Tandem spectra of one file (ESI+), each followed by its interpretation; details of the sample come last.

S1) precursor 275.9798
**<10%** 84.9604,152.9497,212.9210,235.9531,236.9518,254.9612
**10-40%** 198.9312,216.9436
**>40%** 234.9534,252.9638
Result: Reads as inorganic or metal-containing ion. It comes off at 214 s.

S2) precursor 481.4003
**<10%** 141.1480,343.2684
**10-40%** 123.1182 [C9H15+],140.1449 [C9H18N+],342.2634 [C19H36NO4+]
**>40%** 481.4008 [C28H53N2O4+ (precursor)]
Result: Tentatively Bis(2,2,6,6-tetramethyl-4-piperidyl)sebacate, CC1(C)CC(OC(=O)CCCCCCCCC(=O)OC2CC(C)(C)NC(C)(C)C2)CC(C)(C)N1 (C28H52N2O4, [M+H]+). Class: Fatty Acyls. It comes off at 238 s.
Ranked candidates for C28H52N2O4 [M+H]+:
  0.66 Bis(2,2,6,6-tetramethyl-4-piperidyl)sebacate, CC1(C)CC(OC(=O)CCCCCCCCC(=O)OC2CC(C)(C)NC(C)(C)C2)CC(C)(C)N1
  0.04 CCCCCCCC(C(=O)OC1CC(C)(C)NC(C)(C)C1)C(=O)OC1CC(C)(C)NC(C)(C)C1
  0.30 not listed

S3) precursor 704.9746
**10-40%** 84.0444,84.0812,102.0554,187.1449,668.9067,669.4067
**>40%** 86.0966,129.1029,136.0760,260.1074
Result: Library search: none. No formula scored well. By mass alone: 102.0554 C4H8NO2+, 86.0966 C5H12N+, 84.0812 C5H10N+, 84.0444 C4H6NO+. Commonly read as 86.0966 (leucine or isoleucine immonium), 84.0812 (lysine or pipecolate immonium), 84.0444 (glutamate or glutamine fragment), though other structures fit. It comes off at 235 s.

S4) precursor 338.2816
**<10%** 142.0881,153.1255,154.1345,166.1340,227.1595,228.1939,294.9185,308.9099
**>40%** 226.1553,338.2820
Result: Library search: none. Tentative formulas, best first: C19H36N3O2+, score 0.18. It comes off at 296 s.

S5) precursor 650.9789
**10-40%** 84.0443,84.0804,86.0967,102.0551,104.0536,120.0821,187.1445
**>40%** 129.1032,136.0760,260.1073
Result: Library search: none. No formula scored well. By mass alone: 129.1032 C6H13N2O+, 120.0821 C8H10N+, 102.0551 C4H8NO2+, 86.0967 C5H12N+, 84.0804 C5H10N+, 84.0443 C4H6NO+. Commonly read as 120.0821 (phenylalanine immonium), 86.0967 (leucine or isoleucine immonium), 84.0804 (lysine or pipecolate immonium), though other structures fit. It comes off at 237 s.

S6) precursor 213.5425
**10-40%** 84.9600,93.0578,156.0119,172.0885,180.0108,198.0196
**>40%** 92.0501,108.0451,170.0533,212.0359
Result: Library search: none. No formula scored well. It comes off at 230 s.

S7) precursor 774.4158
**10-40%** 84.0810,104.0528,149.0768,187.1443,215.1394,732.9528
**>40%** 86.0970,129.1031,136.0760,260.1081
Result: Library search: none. No formula scored well. By mass alone: 86.0970 C5H12N+, 84.0810 C5H10N+. Commonly read as 86.0970 (leucine or isoleucine immonium), 84.0810 (lysine or pipecolate immonium), though other structures fit. It comes off at 236 s.

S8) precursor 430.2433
**<10%** 84.0810 [C5H10N+ tetrahydropyridinium (piperidine type)],115.0397 [C5H7O3+]
**10-40%** 102.0925 [C5H12NO+],123.1176 [C9H15+],145.0509 [C6H9O4+],159.0655 [C7H11O4+],184.1335 [C10H18NO2+],202.1073 [C9H16NO4+],285.1842 [C19H25O2+]
**>40%** 216.1236 [C10H18NO4+]
Result: Likely COC(=O)CCC(=O)OCCN1C(C)(C)CC(OC(=O)CCC(=O)OC)CC1(C)C (C21H35NO8, [M+H]+). It comes off at 204 s.
Ranked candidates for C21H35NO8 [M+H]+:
  0.74 COC(=O)CCC(=O)OCCN1C(C)(C)CC(OC(=O)CCC(=O)OC)CC1(C)C
  0.26 not listed

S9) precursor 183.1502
**<10%** 73.0840,97.9698,98.9829,133.9803,142.9840,156.9707,158.9727
**10-40%** 174.9855,176.9811
**>40%** 72.0811 [C4H10N+]
Result: Best ion formula, uncertain: C10H19N2O+. It comes off at 217 s.

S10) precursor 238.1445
**<10%** 109.0662 [C7H9O+],119.0861 [C9H11+],149.0811,150.1301,155.0881
**10-40%** 136.1133 [C9H14N+],148.0769 [C9H10NO+ (loss of C4H10O2)],179.1265,238.1449 [C13H20NO3+ (precursor)]
**>40%** 178.1233 [C11H16NO+ (loss of C2H4O2)]
Result: Ion C13H20NO3+, likely [M+H]+ of C13H19NO3; structure open. It comes off at 296 s.

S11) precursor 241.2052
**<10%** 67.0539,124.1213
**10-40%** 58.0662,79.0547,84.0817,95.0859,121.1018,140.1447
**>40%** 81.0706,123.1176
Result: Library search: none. No formula scored well. By mass alone: 140.1447 C9H18N+, 84.0817 C5H10N+, 58.0662 C3H8N+. Commonly read as 84.0817 (lysine or pipecolate immonium), though other structures fit. It comes off at 238 s.

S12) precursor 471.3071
**<10%** 81.0697 [C6H9+],84.0813 [C5H10N+],103.0955,184.1699 [C11H22NO+],302.1974 [C15H28NO5+],424.3040
**10-40%** 123.1179 [C9H15+],128.1077 [C7H14NO+]
**>40%** 102.0920 [C5H12NO+],471.3073 [C24H43N2O7+ (precursor)]
Result: Ion C24H43N2O7+, likely [M+H]+ of C24H42N2O7; structure open. It comes off at 278 s.

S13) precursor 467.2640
**<10%** 299.9075,329.8969,368.8800,370.8828,383.2115,388.8933,428.8483,446.8544
**>40%** 382.2101 [C20H29N3NaO3+ (loss of C4H7NO)],467.2634 [C24H36N4NaO4+ (precursor)]
Result: Best ion formula, uncertain: C24H36N4NaO4+. It comes off at 196 s.
Ranked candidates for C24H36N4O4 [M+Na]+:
  0.10 CCCNC(=O)N(C)CC1Oc2ncc(C3=CCCC3)cc2C(=O)N(C(C)CO)CC1C
  0.04 CC(C)NC(=O)N1CCC(CC(=O)O)C(CCN2CC3CC(C2)c2cccc(=O)n2C3)C1
  0.03 CC(C)NC(=O)N(C)CC1Oc2ccc(NC(=O)C3CC3)cc2C(=O)N(C(C)C)CC1C (in silico)
  0.83 not listed

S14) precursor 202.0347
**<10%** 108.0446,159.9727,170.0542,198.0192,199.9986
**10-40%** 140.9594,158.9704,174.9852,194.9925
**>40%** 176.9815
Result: Reads as inorganic or metal-containing ion. It comes off at 230 s.

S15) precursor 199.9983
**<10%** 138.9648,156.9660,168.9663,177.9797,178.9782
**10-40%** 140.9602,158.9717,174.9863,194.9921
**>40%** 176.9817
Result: Reads as inorganic or metal-containing ion. It comes off at 287 s.

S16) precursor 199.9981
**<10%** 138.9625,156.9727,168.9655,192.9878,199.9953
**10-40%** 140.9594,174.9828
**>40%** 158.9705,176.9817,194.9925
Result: Reads as inorganic or metal-containing ion. It comes off at 258 s.

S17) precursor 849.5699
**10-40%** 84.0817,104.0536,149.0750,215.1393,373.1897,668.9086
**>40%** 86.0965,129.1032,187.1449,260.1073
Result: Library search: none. No formula scored well. By mass alone: 86.0965 C5H12N+, 84.0817 C5H10N+. Commonly read as 86.0965 (leucine or isoleucine immonium), 84.0817 (lysine or pipecolate immonium), though other structures fit. It comes off at 236 s.

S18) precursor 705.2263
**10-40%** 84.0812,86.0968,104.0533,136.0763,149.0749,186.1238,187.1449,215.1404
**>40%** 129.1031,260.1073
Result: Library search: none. No formula scored well. By mass alone: 86.0968 C5H12N+, 84.0812 C5H10N+. Commonly read as 86.0968 (leucine or isoleucine immonium), 84.0812 (lysine or pipecolate immonium), though other structures fit. It comes off at 236 s.

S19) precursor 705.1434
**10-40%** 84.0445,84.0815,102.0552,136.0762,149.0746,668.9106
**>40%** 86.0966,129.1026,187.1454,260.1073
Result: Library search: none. No formula scored well. By mass alone: 102.0552 C4H8NO2+, 86.0966 C5H12N+, 84.0815 C5H10N+, 84.0445 C4H6NO+. Commonly read as 86.0966 (leucine or isoleucine immonium), 84.0815 (lysine or pipecolate immonium), 84.0445 (glutamate or glutamine fragment), though other structures fit. It comes off at 237 s.

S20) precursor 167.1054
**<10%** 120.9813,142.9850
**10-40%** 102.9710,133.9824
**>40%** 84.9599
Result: Reads as inorganic or metal-containing ion. It comes off at 181 s.

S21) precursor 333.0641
**<10%** 108.0452 [C6H6NO+],156.0120 [C6H6NO2S+],157.0790,202.1092,230.0446,294.9163,311.0827,331.2140
**10-40%** 156.0779
**>40%** 333.0640 [C12H14N4NaO4S+ (precursor)]
Result: Likely Sulfadimethoxine, COc1cc(NS(=O)(=O)c2ccc(N)cc2)nc(OC)n1 or a close isomer (C12H14N4O4S, [M+Na]+). Class: Benzene and substituted derivatives. It comes off at 230 s.
Ranked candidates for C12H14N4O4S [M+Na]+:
  0.34 Sulfadimethoxine, COc1cc(NS(=O)(=O)c2ccc(N)cc2)nc(OC)n1
  0.04 Sulfadoxine, COc1ncnc(NS(=O)(=O)c2ccc(N)cc2)c1OC
  0.62 not listed

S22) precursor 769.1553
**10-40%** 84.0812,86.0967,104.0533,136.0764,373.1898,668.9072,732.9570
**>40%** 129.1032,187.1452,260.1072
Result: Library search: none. No formula scored well. By mass alone: 86.0967 C5H12N+, 84.0812 C5H10N+. Commonly read as 86.0967 (leucine or isoleucine immonium), 84.0812 (lysine or pipecolate immonium), though other structures fit. It comes off at 237 s.

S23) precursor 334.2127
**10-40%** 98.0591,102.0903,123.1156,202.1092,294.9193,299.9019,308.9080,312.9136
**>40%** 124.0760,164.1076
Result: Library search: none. Tentative formulas, best first: C18H28N3O3+, score 0.09. It comes off at 179 s.

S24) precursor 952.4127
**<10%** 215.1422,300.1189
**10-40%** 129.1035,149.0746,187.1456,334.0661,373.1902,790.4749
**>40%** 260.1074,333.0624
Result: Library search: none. No formula scored well. By mass alone: 129.1035 C6H13N2O+. It comes off at 235 s.

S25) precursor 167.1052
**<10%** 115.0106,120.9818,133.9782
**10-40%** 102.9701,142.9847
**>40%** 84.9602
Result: Reads as inorganic or metal-containing ion. It comes off at 216 s.

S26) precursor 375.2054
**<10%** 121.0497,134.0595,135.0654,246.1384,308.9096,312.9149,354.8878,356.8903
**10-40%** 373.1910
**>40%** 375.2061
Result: Best ion formula, uncertain: C24H27N2O2+. This scan alone may not settle the call. It comes off at 280 s.

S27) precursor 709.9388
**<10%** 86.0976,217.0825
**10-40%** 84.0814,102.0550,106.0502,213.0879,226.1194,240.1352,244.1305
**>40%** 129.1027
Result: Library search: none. No formula scored well. By mass alone: 106.0502 C3H8NO3+, 102.0550 C4H8NO2+, 86.0976 C5H12N+, 84.0814 C5H10N+. Commonly read as 84.0814 (lysine or pipecolate immonium), though other structures fit. It comes off at 180 s.

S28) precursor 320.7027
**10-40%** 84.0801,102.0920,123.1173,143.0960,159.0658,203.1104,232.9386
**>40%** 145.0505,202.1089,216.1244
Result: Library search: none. No formula scored well. By mass alone: 84.0801 C5H10N+. Commonly read as 84.0801 (lysine or pipecolate immonium), though other structures fit. It comes off at 204 s.

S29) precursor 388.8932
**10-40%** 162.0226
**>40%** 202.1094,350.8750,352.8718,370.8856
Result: Reads as inorganic or metal-containing ion. This scan alone may not settle the call. It comes off at 250 s.

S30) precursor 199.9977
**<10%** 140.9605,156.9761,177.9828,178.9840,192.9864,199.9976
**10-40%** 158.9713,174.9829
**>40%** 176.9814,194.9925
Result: Reads as inorganic or metal-containing ion. It comes off at 233 s.

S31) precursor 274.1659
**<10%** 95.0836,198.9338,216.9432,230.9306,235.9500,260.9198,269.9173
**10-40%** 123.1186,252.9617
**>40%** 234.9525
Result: Reads as inorganic or metal-containing ion. It comes off at 193 s.

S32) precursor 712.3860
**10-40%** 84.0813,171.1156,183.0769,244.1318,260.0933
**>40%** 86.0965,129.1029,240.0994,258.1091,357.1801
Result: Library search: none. No formula scored well. By mass alone: 86.0965 C5H12N+, 84.0813 C5H10N+. Commonly read as 86.0965 (leucine or isoleucine immonium), 84.0813 (lysine or pipecolate immonium), though other structures fit. It comes off at 240 s.

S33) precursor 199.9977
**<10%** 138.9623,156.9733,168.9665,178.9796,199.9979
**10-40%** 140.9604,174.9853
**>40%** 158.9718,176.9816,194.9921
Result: Reads as inorganic or metal-containing ion. It comes off at 191 s.

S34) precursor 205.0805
**<10%** 142.0184,149.0596,160.0267,165.0464,166.0368,184.9694
**10-40%** 158.0646,163.0338 [C8H7N2S+ (loss of C3H6)],174.9848
**>40%** 164.0415 [C8H8N2S+•]
Result: Ion C11H13N2S+, likely [M+H]+ of C11H12N2S; structure open. This scan alone may not settle the call. It comes off at 194 s.

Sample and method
Organism: Mus musculus
Mass spectrometer: impact
Preparation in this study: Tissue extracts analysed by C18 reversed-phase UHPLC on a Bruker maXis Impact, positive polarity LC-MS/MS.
Material: uterus
Method: C18 RP-UHPLC positive maXis Impact
Treatment: Trichomonas colonization
Keywords: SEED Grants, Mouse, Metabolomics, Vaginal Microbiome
